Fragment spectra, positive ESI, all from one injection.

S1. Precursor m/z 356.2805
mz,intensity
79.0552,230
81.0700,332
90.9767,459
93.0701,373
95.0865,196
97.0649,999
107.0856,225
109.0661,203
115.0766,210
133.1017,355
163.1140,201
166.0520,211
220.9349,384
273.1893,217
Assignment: Ion formula probably C20H38NO4+. A better scan would help confirm this. Elutes at 283 s.

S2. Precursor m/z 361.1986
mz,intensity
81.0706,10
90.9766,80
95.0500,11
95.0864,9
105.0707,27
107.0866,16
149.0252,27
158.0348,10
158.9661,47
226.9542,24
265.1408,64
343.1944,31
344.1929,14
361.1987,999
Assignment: Ion formula probably C19H30NaO5+. A better scan would help confirm this. Elutes at 295 s.

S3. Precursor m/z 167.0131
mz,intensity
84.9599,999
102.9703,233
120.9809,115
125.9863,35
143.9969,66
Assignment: Reads as inorganic or metal-containing ion. Elutes at 283 s.

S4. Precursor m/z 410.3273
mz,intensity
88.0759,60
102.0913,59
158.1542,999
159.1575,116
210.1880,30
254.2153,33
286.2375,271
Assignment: Likely formula C24H43NO4 ([M+H]+, ion C24H44NO4+). A better scan would help confirm this. Elutes at 283 s.
Annotated peaks: 88.0759 = C4H10NO+ | 102.0913 = C5H12NO+ | 158.1542 = C9H20NO+ | 286.2375 = C16H32NO3+

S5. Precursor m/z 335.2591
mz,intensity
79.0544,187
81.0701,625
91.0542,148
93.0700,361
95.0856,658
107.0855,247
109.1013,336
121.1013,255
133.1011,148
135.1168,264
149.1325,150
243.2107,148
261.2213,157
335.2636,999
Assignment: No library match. Tentative formulas, best first: C21H35O3+, score 0.49. Small ions: 149.1325 C11H17+, 135.1168 C10H15+, 133.1011 C10H13+, 121.1013 C9H13+, 109.1013 C8H13+, 107.0855 C8H11+, 95.0856 C7H11+, 93.0700 C7H9+, 91.0542 C7H7+, 81.0701 C6H9+, 79.0544 C6H7+. Commonly read as 91.0542 (benzyl or tropylium), though other structures fit. Elutes at 289 s.

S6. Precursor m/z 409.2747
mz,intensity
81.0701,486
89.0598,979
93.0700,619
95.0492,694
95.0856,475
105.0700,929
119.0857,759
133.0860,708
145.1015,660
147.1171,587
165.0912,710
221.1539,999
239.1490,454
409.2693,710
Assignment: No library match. No formula scored well. Small ions: 147.1171 C11H15+, 145.1015 C11H13+, 133.0860 C6H13O3+, 119.0857 C9H11+, 105.0700 C8H9+, 95.0856 C7H11+, 95.0492 C6H7O+, 93.0700 C7H9+, 89.0598 C4H9O2+, 81.0701 C6H9+. Commonly read as 133.0860 (polyethylene glycol unit), 89.0598 (polyethylene glycol unit), though other structures fit. Elutes at 321 s.

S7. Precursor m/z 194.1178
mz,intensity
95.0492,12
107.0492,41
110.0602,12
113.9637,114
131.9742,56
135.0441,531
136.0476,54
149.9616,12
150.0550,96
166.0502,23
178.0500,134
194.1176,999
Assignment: Likely formula C11H15NO2 ([M+H]+, ion C11H16NO2+). Elutes at 280 s.
Annotated peaks: 107.0492 = C7H7O+ (loss of C4H9NO) | 135.0441 = C8H7O2+ (loss of C3H9N) | 150.0550 = C8H8NO2+ (loss of C3H8) | 194.1176 = C11H16NO2+ precursor

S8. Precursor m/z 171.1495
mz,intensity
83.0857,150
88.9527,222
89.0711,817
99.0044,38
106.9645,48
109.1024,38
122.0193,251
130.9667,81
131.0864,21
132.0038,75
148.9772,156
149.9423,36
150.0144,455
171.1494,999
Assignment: Ion formula probably C9H19N2O+. A better scan would help confirm this. Elutes at 285 s.

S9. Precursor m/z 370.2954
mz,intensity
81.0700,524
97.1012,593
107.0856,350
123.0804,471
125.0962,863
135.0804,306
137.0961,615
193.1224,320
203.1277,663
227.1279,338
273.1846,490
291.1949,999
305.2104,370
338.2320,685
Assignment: Ion formula probably C21H40NO4+. Elutes at 304 s.
Annotated peaks: 81.0700 = C6H9+ | 97.1012 = C7H13+ | 107.0856 = C8H11+ | 123.0804 = C8H11O+ | 125.0962 = C8H13O+ | 135.0804 = C9H11O+ | 137.0961 = C9H13O+ | 193.1224 = C12H17O2+ | 203.1277 = C10H19O4+ | 227.1279 = C12H19O4+
Candidates for C21H36O4 [M+NH4]+, with the chance of each: 10-O-but-3-yn-2-yl 1-O-heptyl decanedioate, C#CC(C)OC(=O)CCCCCCCCC(=O)OCCCCCCC (10%) | not listed (90%)

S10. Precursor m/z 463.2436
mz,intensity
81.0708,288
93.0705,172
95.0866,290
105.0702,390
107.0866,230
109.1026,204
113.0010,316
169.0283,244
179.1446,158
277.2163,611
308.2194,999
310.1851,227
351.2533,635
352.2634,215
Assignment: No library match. No formula scored well. Small ions: 105.0702 C8H9+, 93.0705 C7H9+. Elutes at 282 s.

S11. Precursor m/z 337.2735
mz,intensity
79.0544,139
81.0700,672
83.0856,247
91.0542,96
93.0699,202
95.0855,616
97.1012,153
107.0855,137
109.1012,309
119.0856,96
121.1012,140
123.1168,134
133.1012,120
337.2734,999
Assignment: Tentatively the lipid MG 18:2 (C21H38O4, [M+H-H2O]+). Elutes at 315 s.
Annotated peaks: 79.0544 = C6H7+ | 81.0700 = C6H9+ | 83.0856 = C6H11+ | 91.0542 = C7H7+ | 93.0699 = C7H9+ | 95.0855 = C7H11+ | 97.1012 = C7H13+ | 107.0855 = C8H11+ | 109.1012 = C8H13+ | 119.0856 = C9H11+ | 121.1012 = C9H13+ | 123.1168 = C9H15+ | 133.1012 = C10H13+ | 337.2734 = C21H37O3+ precursor

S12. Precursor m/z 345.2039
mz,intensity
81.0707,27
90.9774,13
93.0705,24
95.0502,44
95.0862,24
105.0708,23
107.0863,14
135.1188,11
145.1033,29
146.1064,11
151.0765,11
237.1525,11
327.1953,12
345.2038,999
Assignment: Likely formula C19H30O4 ([M+Na]+, ion C19H30NaO4+). Elutes at 297 s.

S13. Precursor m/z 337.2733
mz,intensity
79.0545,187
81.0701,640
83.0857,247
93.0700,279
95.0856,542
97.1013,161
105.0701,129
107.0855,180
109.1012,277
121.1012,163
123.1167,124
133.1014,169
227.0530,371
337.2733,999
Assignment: Ion formula probably C21H37O3+. A better scan would help confirm this. Elutes at 293 s.
Annotated peaks: 79.0545 = C6H7+ | 81.0701 = C6H9+ | 83.0857 = C6H11+ | 93.0700 = C7H9+ | 95.0856 = C7H11+ | 97.1013 = C7H13+ | 105.0701 = C8H9+ | 107.0855 = C8H11+ | 109.1012 = C8H13+ | 121.1012 = C9H13+ | 123.1167 = C9H15+ | 133.1014 = C10H13+ | 337.2733 = C21H37O3+ precursor

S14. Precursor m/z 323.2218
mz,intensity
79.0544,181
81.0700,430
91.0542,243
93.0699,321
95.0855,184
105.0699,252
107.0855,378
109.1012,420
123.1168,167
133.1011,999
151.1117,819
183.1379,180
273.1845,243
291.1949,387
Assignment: Tentatively the lipid FA 18:4;O2 methyl ester (C19H30O4, [M+H]+). Elutes at 321 s.
Annotated peaks: 79.0544 = C6H7+ | 81.0700 = C6H9+ | 91.0542 = C7H7+ | 93.0699 = C7H9+ | 95.0855 = C7H11+ | 105.0699 = C8H9+ | 107.0855 = C8H11+ | 109.1012 = C8H13+ | 123.1168 = C9H15+ | 133.1011 = C10H13+ | 151.1117 = C10H15O+ | 183.1379 = C11H19O2+ | 273.1845 = C18H25O2+ (loss of CH6O2) | 291.1949 = C18H27O3+ (loss of CH4O)

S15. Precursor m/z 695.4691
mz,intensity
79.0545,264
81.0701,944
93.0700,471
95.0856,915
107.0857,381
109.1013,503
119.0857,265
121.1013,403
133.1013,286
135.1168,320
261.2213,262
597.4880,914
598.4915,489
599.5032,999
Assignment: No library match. No formula scored well. Small ions: 135.1168 C10H15+, 133.1013 C10H13+, 121.1013 C9H13+, 119.0857 C9H11+, 109.1013 C8H13+, 107.0857 C8H11+, 95.0856 C7H11+, 93.0700 C7H9+, 81.0701 C6H9+, 79.0545 C6H7+. Elutes at 320 s.

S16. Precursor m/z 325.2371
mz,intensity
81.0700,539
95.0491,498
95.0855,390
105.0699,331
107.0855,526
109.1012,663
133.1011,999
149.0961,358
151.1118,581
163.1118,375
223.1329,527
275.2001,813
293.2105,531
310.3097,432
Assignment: Tentatively the lipid FA 18:3;O2 methyl ester (C19H32O4, [M+H]+). Elutes at 307 s.
Annotated peaks: 81.0700 = C6H9+ | 95.0491 = C6H7O+ | 95.0855 = C7H11+ | 105.0699 = C8H9+ | 107.0855 = C8H11+ | 109.1012 = C8H13+ | 133.1011 = C10H13+ | 149.0961 = C10H13O+ | 151.1118 = C10H15O+ | 163.1118 = C11H15O+ | 223.1329 = C13H19O3+ | 275.2001 = C18H27O2+ (loss of CH6O2) | 293.2105 = C18H29O3+ (loss of CH4O)

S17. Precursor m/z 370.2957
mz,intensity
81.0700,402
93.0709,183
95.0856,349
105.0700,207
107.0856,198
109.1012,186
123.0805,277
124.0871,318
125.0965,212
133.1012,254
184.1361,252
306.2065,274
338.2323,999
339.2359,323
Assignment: Likely formula C21H36O4 ([M+NH4]+, ion C21H40NO4+). Elutes at 309 s.
Annotated peaks: 81.0700 = C6H9+ | 93.0709 = C7H9+ | 95.0856 = C7H11+ | 105.0700 = C8H9+ | 107.0856 = C8H11+ | 109.1012 = C8H13+ | 123.0805 = C8H11O+ | 125.0965 = C8H13O+ | 133.1012 = C10H13+

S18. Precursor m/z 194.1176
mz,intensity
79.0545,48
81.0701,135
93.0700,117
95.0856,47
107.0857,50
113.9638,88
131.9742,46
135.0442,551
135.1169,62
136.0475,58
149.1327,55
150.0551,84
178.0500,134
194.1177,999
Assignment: Likely formula C11H15NO2 ([M+H]+, ion C11H16NO2+). Elutes at 286 s.
Annotated peaks: 79.0545 = C6H7+ | 81.0701 = C6H9+ | 93.0700 = C7H9+ | 95.0856 = C7H11+ (loss of C4H5NO2) | 107.0857 = C8H11+ (loss of C3H5NO2) | 135.0442 = C8H7O2+ (loss of C3H9N) | 135.1169 = C10H15+ (loss of CHNO2) | 150.0551 = C8H8NO2+ (loss of C3H8) | 194.1177 = C11H16NO2+ precursor
Candidates for C11H15NO2 [M+H]+, with the chance of each: 1,3-Benzodioxolylbutanamine, CCC(N)Cc1ccc2c(c1)OCO2 (14%) | 1-isocyanato-3-methyl-2-oxatricyclo[3.3.1.13,7]decane, CC12CC3CC(C1)CC(N=C=O)(C3)O2 (4%) | CNC(C)Cc1cccc(C(=O)O)c1 (in silico) (4%) | not listed (78%)

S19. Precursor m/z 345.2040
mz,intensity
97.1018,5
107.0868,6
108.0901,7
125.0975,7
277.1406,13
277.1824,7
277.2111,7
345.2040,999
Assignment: Ion formula probably C19H30NaO4+. Elutes at 302 s.

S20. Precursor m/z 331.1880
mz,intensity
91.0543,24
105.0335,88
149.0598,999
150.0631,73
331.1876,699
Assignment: [M+Na]+ of C18H28O4; best candidate, uncertain: 2-(2-heptoxyethoxy)ethyl benzoate, CCCCCCCOCCOCCOC(=O)c1ccccc1. Elutes at 299 s.
Annotated peaks: 105.0335 = C7H5O+ | 149.0598 = C9H9O2+ | 331.1876 = C18H28NaO4+ precursor
Candidates for C18H28O4 [M+Na]+, with the chance of each: 2-(2-heptoxyethoxy)ethyl benzoate, CCCCCCCOCCOCCOC(=O)c1ccccc1 (57%) | not listed (43%)

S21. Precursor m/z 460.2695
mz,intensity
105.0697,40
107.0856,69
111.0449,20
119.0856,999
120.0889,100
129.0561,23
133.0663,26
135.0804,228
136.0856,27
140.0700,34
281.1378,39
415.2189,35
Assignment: Likely formula C26H34O6 ([M+NH4]+, ion C26H38NO6+). A better scan would help confirm this. Elutes at 297 s.
Annotated peaks: 107.0856 = C8H11+ | 119.0856 = C9H11+ | 135.0804 = C9H11O+

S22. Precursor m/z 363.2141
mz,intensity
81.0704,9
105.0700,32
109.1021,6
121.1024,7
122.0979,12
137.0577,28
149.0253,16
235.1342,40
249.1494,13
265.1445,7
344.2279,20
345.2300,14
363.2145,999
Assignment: Likely formula C19H32O5 ([M+Na]+, ion C19H32NaO5+). Elutes at 286 s.
Annotated peaks: 81.0704 = C6H9+ | 105.0700 = C8H9+ | 109.1021 = C8H13+ | 137.0577 = C6H10NaO2+ | 235.1342 = C14H19O3+ | 249.1494 = C15H21O3+ | 265.1445 = C15H21O4+ (loss of C4H11NaO) | 363.2145 = C19H32NaO5+ precursor

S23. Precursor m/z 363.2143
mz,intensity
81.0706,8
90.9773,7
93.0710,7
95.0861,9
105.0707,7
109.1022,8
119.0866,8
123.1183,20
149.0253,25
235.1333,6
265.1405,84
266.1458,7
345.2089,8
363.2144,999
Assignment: Likely formula C19H32O5 ([M+Na]+, ion C19H32NaO5+). Elutes at 292 s.
Annotated peaks: 81.0706 = C6H9+ | 95.0861 = C7H11+ | 105.0707 = C8H9+ | 109.1022 = C8H13+ | 235.1333 = C14H19O3+ | 265.1405 = C13H22NaO4+ (loss of C6H10O) | 363.2144 = C19H32NaO5+ precursor

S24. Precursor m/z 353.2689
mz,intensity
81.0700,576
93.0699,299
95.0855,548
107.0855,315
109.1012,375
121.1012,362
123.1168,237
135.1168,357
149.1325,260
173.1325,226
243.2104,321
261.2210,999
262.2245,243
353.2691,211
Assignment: Tentatively the lipid MG 18:3 (C21H36O4, [M+H]+). Elutes at 307 s.
Annotated peaks: 81.0700 = C6H9+ | 93.0699 = C7H9+ | 95.0855 = C7H11+ | 107.0855 = C8H11+ | 109.1012 = C8H13+ | 121.1012 = C9H13+ | 123.1168 = C9H15+ | 135.1168 = C10H15+ | 149.1325 = C11H17+ | 173.1325 = C13H17+ | 243.2104 = C18H27+ | 261.2210 = C18H29O+ (loss of C3H8O3) | 353.2691 = C21H37O4+ precursor

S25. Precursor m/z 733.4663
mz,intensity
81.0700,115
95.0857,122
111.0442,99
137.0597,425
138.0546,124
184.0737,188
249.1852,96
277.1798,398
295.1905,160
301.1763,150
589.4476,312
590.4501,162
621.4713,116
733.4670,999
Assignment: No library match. No formula scored well. Small ions: 111.0442 C6H7O2+, 95.0857 C7H11+, 81.0700 C6H9+. Elutes at 315 s.

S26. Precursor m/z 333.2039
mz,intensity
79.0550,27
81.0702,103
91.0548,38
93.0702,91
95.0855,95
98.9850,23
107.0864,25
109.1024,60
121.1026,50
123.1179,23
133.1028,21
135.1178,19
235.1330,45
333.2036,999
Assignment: Ion formula probably C18H30NaO4+. Elutes at 279 s.
Annotated peaks: 79.0550 = C6H7+ | 81.0702 = C6H9+ | 91.0548 = C7H7+ | 93.0702 = C7H9+ | 95.0855 = C7H11+ | 107.0864 = C8H11+ | 123.1179 = C9H15+ | 135.1178 = C10H15+ | 235.1330 = C14H19O3+ (loss of C4H11NaO) | 333.2036 = C18H30NaO4+ precursor

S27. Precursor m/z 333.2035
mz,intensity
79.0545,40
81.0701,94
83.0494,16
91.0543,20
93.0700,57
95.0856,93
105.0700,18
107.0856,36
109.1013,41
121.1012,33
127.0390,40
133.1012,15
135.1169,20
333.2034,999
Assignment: Ion formula probably C18H30NaO4+. Elutes at 292 s.
Annotated peaks: 79.0545 = C6H7+ | 81.0701 = C6H9+ | 83.0494 = C5H7O+ | 91.0543 = C7H7+ | 93.0700 = C7H9+ | 95.0856 = C7H11+ | 105.0700 = C8H9+ | 107.0856 = C8H11+ | 109.1013 = C8H13+ | 121.1012 = C9H13+ | 127.0390 = C6H7O3+ | 133.1012 = C10H13+ | 135.1169 = C10H15+ | 333.2034 = C18H30NaO4+ precursor

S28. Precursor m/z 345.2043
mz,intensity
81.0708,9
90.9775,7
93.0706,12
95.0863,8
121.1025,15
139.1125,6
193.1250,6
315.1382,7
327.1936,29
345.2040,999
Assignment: Likely formula C19H30O4 ([M+Na]+, ion C19H30NaO4+). Elutes at 324 s.
Annotated peaks: 81.0708 = C6H9+ | 93.0706 = C7H9+ | 95.0863 = C7H11+ | 139.1125 = C9H15O+ | 327.1936 = C19H28NaO3+ (loss of H2O) | 345.2040 = C19H30NaO4+ precursor

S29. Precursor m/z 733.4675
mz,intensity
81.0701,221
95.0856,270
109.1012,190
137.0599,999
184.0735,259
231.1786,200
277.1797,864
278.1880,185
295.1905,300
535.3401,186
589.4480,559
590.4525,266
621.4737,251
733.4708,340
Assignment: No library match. No formula scored well. Small ions: 109.1012 C8H13+, 95.0856 C7H11+, 81.0701 C6H9+. Elutes at 322 s.

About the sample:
Organism: Zea mays with Bacillus subtilis
Acquired on: Q-Exactive
Preparation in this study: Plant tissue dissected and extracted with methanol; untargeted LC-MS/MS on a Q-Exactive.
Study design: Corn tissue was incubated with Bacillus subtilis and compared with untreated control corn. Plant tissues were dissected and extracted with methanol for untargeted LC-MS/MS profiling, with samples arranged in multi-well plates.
Treatment: Bacillus subtilis inoculation
Extract: methanol
Material: corn plant tissue
Title: Corn-Bacillus Interaction V
